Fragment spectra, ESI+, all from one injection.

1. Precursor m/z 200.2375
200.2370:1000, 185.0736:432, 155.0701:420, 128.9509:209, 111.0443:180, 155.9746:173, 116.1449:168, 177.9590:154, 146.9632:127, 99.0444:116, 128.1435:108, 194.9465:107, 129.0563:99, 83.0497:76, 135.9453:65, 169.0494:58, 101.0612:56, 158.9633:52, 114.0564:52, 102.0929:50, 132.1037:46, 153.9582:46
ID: Best ion formula, uncertain: C13H30N+. Much of the strong signal is not assigned to this ion. Eluted at 1.1 min.

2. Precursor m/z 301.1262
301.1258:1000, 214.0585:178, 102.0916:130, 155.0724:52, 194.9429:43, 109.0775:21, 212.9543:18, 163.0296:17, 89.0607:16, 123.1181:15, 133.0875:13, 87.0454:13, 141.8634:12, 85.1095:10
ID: Ion C13H18N4NaO3+, likely [M+Na]+ of C13H18N4O3; structure open. Another ion of the same compound would help confirm this. Eluted at 1.1 min.
Assigned peaks: m/z 102.0916 C5H12NO+; m/z 214.0585 C9H9N3NaO2+ (C4H9NO lost); m/z 301.1258 precursor

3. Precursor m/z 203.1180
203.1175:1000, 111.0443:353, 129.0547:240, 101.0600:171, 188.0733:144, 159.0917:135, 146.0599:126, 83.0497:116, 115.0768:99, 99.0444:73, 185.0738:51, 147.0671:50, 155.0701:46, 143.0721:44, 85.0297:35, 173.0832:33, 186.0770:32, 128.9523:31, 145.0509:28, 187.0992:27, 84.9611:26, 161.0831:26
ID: Best ion formula, uncertain: C12H15N2O+. This scan alone may not settle the call. Eluted at 1.2 min.

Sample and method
Organism: Homo sapiens
Instrument: Q Exactive
Preparation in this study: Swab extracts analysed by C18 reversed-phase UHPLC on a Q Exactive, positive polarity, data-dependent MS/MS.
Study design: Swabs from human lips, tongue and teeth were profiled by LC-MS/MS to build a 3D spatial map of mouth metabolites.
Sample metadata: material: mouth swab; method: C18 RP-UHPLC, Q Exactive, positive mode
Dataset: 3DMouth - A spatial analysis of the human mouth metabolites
